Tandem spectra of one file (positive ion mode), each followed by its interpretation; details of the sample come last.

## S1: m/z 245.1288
mz=84.029 int=1.7
mz=84.077 int=1.8
mz=86.096 int=5.0 <C5H12N+>
mz=87.098 int=2.5
mz=91.053 int=4.1 <C7H7+>
mz=98.059 int=21.7 <C5H8NO+>
mz=103.053 int=2.7 <C8H7+>
mz=112.081 int=1.8
mz=120.081 int=56.9
mz=121.084 int=5.2
mz=125.069 int=2.2
mz=126.075 int=2.2
mz=137.069 int=4.1
mz=153.069 int=6.7 <C12H9+ (loss of C2H8N2O2)>
mz=154.074 int=43.0 <C7H10N2O2+•>
mz=172.113 int=5.0
mz=173.117 int=3.1
mz=197.128 int=6.1
mz=217.132 int=14.3 <C13H17N2O+ (loss of CO)>
mz=228.109 int=4.3
mz=245.129 int=100.0 <precursor>
Assignment: Ion C14H17N2O2+, likely [M+H]+ of C14H16N2O2; structure open. This scan alone may not settle the call. (p = 0.83). Retention time: 157 s.
Possible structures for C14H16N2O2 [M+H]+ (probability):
- cyclo(L-Phe-D-Pro), O=C1NC(Cc2ccccc2)C(=O)N2CCCC12, p=0.23
- not listed, p=0.77

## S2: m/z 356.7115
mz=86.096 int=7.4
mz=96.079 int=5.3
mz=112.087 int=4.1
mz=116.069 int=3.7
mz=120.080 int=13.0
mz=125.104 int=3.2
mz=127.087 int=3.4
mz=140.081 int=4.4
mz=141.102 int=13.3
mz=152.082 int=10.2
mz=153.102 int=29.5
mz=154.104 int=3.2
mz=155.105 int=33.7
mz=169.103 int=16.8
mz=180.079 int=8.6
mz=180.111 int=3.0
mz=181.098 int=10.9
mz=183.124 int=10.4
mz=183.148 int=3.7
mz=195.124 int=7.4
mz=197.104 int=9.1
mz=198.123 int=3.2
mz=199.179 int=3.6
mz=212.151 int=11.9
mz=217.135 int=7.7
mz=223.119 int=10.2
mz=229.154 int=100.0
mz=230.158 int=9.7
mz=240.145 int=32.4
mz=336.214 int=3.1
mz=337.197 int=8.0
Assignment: Fragments with one fitting formula: 153.102 C8H13N2O+, 141.102 C7H13N2O+, 86.096 C5H12N+. No formula scored well. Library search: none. Retention time: 158 s.

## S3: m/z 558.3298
mz=171.150 int=3.4
mz=199.145 int=3.9
mz=263.139 int=25.1
mz=264.144 int=3.2
mz=360.193 int=100.0 <C21H28O5+•>
mz=361.197 int=21.8
Assignment: [M+H]+ of C29H43N5O6; probably CC(C)C(N)C(=O)NC(C(=O)N1CCCC1C(=O)N1CCCC1C(=O)NC(Cc1ccccc1)C(=O)O)C(C)C or a near isomer. Class: Polypeptides. (p = 0.78). Retention time: 159 s.
Possible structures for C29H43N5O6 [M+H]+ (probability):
- CC(C)C(N)C(=O)NC(C(=O)N1CCCC1C(=O)N1CCCC1C(=O)NC(Cc1ccccc1)C(=O)O)C(C)C, p=0.78
- not listed, p=0.22

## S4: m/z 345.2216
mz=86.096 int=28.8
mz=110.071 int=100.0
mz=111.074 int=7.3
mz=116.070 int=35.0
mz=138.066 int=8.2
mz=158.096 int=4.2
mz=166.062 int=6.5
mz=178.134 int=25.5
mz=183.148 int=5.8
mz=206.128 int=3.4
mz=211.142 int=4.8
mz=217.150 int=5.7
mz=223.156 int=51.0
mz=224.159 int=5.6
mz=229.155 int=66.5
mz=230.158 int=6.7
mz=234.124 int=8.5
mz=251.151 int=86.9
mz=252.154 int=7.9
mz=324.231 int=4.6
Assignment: Fragments with one fitting formula: 116.070 C5H10NO2+, 110.071 C5H8N3+, 86.096 C5H12N+. Often a marker: 110.071 (histidine immonium), 86.096 (leucine or isoleucine immonium); isomers are possible. No formula scored well. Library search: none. Retention time: 160 s.

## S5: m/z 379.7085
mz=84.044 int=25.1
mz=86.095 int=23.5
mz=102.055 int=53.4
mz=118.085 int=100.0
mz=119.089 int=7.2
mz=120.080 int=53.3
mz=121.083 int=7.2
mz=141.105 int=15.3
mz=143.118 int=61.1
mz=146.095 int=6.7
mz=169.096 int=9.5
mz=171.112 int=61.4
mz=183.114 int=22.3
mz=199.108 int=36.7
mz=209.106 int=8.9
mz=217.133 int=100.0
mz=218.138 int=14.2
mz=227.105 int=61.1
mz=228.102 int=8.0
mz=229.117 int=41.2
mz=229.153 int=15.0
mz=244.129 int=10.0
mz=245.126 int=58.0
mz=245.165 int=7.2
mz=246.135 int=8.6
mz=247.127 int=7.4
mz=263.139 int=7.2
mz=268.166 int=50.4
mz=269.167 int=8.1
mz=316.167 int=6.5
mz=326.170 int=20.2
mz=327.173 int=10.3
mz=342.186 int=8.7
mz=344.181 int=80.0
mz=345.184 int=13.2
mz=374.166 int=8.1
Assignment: Fragments with one fitting formula: 171.112 C8H15N2O2+, 102.055 C4H8NO2+, 84.044 C4H6NO+. Often a marker: 84.044 (glutamate or glutamine fragment); isomers are possible. No formula scored well. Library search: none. Retention time: 160 s.

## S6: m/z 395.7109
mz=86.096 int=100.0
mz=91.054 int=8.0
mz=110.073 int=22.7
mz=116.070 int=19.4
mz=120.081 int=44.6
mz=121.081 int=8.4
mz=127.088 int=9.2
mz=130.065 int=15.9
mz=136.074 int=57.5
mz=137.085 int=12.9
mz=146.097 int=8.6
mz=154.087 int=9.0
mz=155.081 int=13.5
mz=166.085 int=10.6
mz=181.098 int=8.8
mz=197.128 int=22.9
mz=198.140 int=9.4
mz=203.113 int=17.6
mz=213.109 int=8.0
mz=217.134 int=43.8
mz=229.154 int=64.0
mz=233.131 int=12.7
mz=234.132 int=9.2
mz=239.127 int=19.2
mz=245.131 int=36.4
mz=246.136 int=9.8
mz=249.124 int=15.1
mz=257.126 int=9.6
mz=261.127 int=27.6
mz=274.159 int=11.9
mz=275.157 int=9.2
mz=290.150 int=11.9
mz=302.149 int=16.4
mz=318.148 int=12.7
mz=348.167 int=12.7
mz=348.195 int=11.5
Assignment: Fragments with one fitting formula: 155.081 C7H11N2O2+, 130.065 C9H8N+, 116.070 C5H10NO2+, 91.054 C7H7+, 86.096 C5H12N+. Often a marker: 130.065 (indole methylene), 86.096 (leucine or isoleucine immonium); isomers are possible. No formula scored well. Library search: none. Retention time: 166 s.

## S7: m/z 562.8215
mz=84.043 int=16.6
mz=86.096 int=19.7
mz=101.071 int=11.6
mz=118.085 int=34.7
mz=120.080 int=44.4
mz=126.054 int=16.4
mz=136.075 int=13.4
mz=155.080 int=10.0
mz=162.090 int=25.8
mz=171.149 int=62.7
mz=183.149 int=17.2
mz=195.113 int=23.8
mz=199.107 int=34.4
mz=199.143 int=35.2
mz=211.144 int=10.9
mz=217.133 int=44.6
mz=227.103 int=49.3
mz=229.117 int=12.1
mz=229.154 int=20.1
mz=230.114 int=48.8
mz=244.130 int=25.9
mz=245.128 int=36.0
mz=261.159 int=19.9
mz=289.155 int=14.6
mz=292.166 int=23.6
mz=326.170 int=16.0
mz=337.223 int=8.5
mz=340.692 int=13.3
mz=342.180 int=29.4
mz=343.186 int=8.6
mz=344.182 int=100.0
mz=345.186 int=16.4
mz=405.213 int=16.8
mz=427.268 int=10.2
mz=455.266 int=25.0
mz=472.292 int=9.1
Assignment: Fragments with one fitting formula: 136.075 C8H10NO+, 126.054 C6H8NO2+, 101.071 C4H9N2O+, 86.096 C5H12N+. Often a marker: 86.096 (leucine or isoleucine immonium); isomers are possible. No formula scored well. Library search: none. Retention time: 169 s.

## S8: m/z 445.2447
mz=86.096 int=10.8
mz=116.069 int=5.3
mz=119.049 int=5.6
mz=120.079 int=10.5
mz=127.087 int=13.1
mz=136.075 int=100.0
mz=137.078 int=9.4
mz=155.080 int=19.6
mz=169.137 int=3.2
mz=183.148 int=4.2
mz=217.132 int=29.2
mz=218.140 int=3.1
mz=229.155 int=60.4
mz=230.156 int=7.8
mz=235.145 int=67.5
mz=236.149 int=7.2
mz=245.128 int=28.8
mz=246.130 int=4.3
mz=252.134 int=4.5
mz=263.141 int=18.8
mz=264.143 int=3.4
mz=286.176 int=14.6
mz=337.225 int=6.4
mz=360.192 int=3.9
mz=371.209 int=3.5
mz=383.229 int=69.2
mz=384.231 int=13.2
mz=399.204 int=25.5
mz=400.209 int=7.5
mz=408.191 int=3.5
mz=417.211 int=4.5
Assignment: Fragments with one fitting formula: 136.075 C8H10NO+, 127.087 C6H11N2O+, 86.096 C5H12N+. Often a marker: 136.075 (tyrosine immonium); isomers are possible. No formula scored well. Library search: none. Retention time: 169 s.

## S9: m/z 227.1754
mz=86.096 int=42.2 <C5H12N+>
mz=87.098 int=2.4
mz=98.096 int=2.1 <C6H12N+>
mz=114.090 int=9.6 <C6H12NO+>
mz=154.158 int=11.1 <C10H20N+ (loss of C2H3NO2)>
mz=182.153 int=20.7 <C11H20NO+ (loss of CH3NO)>
mz=183.157 int=2.3
mz=199.180 int=12.4 <C11H23N2O+ (loss of CO)>
mz=227.175 int=100.0 <precursor>
Assignment: [M+H]+ of C12H22N2O2; a weak lead is Cyclo(L-leucyl-leucyl), CC(C)CC1NC(=O)C(CC(C)C)NC1=O or something close to it. (p = 0.51). Retention time: 170 s.
Possible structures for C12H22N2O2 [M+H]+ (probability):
- Cyclo(L-leucyl-leucyl), CC(C)CC1NC(=O)C(CC(C)C)NC1=O, p=0.51
- Cyclo-(Leu-Ile), CCC(C)C1N=C(O)C(CC(C)C)N=C1O, p=0.04
- not listed, p=0.45

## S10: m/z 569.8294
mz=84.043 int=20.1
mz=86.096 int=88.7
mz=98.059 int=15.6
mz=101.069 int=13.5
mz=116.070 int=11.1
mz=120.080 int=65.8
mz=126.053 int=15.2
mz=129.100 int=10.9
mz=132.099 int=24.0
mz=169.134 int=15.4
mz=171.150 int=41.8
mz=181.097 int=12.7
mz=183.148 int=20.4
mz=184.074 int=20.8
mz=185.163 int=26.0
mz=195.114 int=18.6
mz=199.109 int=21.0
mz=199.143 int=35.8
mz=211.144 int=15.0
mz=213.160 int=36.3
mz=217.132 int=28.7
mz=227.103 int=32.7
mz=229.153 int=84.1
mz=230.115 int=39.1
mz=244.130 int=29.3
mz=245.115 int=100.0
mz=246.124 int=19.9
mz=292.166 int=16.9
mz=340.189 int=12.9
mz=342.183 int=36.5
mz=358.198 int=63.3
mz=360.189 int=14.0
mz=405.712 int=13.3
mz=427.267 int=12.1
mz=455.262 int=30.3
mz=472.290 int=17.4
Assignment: Fragments with one fitting formula: 169.134 C9H17N2O+, 116.070 C5H10NO2+, 86.096 C5H12N+. No formula scored well. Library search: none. Retention time: 171 s.

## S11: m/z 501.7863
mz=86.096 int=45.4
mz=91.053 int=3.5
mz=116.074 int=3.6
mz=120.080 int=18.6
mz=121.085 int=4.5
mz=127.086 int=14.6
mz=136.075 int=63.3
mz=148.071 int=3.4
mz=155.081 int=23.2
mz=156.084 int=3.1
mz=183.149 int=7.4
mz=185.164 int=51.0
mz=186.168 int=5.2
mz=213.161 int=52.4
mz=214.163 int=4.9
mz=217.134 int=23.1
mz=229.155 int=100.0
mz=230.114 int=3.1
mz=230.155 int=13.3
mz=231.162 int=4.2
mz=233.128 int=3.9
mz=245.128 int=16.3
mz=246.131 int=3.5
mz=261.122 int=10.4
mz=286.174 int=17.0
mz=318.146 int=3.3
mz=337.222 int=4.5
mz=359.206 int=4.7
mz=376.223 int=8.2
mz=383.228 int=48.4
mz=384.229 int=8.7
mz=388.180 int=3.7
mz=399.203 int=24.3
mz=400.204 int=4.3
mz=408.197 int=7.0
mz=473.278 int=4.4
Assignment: Fragments with one fitting formula: 155.081 C7H11N2O2+, 136.075 C8H10NO+, 127.086 C6H11N2O+, 86.096 C5H12N+. Often a marker: 136.075 (tyrosine immonium), 86.096 (leucine or isoleucine immonium); isomers are possible. No formula scored well. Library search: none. Retention time: 173 s.

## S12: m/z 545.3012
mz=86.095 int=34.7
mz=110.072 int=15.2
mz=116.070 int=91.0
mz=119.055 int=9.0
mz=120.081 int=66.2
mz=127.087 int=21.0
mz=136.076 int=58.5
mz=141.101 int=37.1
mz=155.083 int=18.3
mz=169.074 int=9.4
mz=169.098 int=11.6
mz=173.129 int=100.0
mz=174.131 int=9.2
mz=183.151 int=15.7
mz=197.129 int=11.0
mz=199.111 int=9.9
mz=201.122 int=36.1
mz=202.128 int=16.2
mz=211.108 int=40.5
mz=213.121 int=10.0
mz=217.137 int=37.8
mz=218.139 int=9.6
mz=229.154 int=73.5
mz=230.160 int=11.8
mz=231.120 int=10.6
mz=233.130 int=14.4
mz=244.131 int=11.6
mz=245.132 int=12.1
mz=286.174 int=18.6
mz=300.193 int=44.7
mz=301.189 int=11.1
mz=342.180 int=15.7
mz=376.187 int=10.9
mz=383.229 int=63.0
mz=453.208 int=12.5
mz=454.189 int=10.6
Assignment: Fragments with one fitting formula: 116.070 C5H10NO2+. No formula scored well. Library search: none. Retention time: 174 s.

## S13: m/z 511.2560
mz=86.059 int=7.6 <C4H8NO+>
mz=86.097 int=7.6 <C5H12N+>
mz=112.114 int=7.3
mz=120.081 int=16.1
mz=127.085 int=6.3 <C6H11N2O+>
mz=130.065 int=69.4 <C9H8N+>
mz=155.076 int=8.1
mz=158.063 int=7.4
mz=171.153 int=7.0
mz=181.100 int=5.4 <C14H13+>
mz=183.149 int=12.5 <C10H19N2O+>
mz=185.161 int=5.4
mz=194.118 int=7.4
mz=199.150 int=5.4
mz=211.142 int=5.4
mz=211.182 int=13.8
mz=217.136 int=14.3
mz=227.118 int=85.2 <C14H15N2O+>
mz=228.119 int=14.6
mz=229.154 int=57.1 <C11H21N2O3+>
mz=230.158 int=7.7
mz=239.177 int=7.2
mz=245.112 int=26.9 <C10H17N2O5+>
mz=255.111 int=100.0 <C15H15N2O2+>
mz=256.119 int=25.6 <C15H16N2O2+•>
mz=257.115 int=9.2
mz=283.106 int=55.6
mz=286.174 int=6.1 <C13H24N3O4+>
mz=383.236 int=7.6
mz=391.730 int=5.7
mz=399.176 int=5.9
mz=399.224 int=7.0
mz=402.242 int=7.7
mz=436.160 int=5.9
mz=454.847 int=5.7
mz=504.332 int=7.0
Assignment: Ion C27H35N4O6+, likely [M+H]+ of C27H34N4O6; structure open. This scan alone may not settle the call. (p = 0.87). Retention time: 182 s.

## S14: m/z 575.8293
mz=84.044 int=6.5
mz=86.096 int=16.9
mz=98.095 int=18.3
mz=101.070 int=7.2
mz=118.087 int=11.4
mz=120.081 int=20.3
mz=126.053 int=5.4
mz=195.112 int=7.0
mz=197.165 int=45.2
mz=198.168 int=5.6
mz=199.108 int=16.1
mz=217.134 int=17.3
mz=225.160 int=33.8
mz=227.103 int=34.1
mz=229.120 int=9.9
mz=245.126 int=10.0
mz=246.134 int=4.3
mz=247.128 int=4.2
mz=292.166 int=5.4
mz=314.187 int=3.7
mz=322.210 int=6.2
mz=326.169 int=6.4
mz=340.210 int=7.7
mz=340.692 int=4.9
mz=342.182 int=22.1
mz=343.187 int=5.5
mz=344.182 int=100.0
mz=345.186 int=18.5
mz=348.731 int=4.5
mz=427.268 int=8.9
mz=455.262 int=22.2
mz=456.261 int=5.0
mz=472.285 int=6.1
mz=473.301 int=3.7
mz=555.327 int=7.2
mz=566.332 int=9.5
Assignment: Fragments with one fitting formula: 86.096 C5H12N+, 84.044 C4H6NO+. Often a marker: 86.096 (leucine or isoleucine immonium); isomers are possible. No formula scored well. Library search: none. Retention time: 182 s.

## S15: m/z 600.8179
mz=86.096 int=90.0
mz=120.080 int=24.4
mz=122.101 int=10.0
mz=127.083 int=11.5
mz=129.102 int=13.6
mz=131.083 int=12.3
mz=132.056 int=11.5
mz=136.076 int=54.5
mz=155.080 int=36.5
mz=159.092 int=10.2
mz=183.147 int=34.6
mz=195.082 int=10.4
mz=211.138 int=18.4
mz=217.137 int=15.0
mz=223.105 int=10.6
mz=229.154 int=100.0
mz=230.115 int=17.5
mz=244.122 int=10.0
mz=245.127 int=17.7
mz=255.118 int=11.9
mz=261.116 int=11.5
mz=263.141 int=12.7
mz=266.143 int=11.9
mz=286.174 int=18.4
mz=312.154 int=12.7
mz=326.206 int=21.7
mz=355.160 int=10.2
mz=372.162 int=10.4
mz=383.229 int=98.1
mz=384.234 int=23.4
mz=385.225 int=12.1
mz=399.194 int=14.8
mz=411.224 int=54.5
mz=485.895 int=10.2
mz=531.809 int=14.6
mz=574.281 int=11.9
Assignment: Fragments with one fitting formula: 129.102 C6H13N2O+, 86.096 C5H12N+. Often a marker: 86.096 (leucine or isoleucine immonium); isomers are possible. No formula scored well. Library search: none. Retention time: 182 s.

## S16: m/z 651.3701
mz=86.095 int=6.2
mz=136.074 int=3.9
mz=147.075 int=15.3 <C5H11N2O3+>
mz=155.083 int=3.6
mz=183.150 int=3.6
mz=195.111 int=3.4
mz=229.151 int=5.5
mz=230.113 int=8.9 <C9H16N3O4+>
mz=244.130 int=100.0
mz=245.132 int=11.8
mz=309.181 int=17.2
mz=408.251 int=5.8
Assignment: Ion C31H51N6O9+, likely [M+H]+ of C31H50N6O9; structure open. (p = 0.89). Retention time: 184 s.

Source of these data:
Source given for the study: Homo sapiens
Mass spectrometer: maXis
Study design: Culture supernatant extracts of human microbiome project bacterial isolates were profiled by LC-MS. Isolates were grown aerobically or anaerobically in different media (BHI, RCM, TSB), with blanks and QC included.
Run details: material: culture supernatant; strain: Fusobacterium sp. 2 1 31; medium: brain heart infusion broth; setting: anaerobic; method: C18 reverse phase, positive ESI, maXis Impact HD; extract: SPE, 100% methanol elution
Study: HMP cultures full set
Keywords: bacteria, cultures, gut
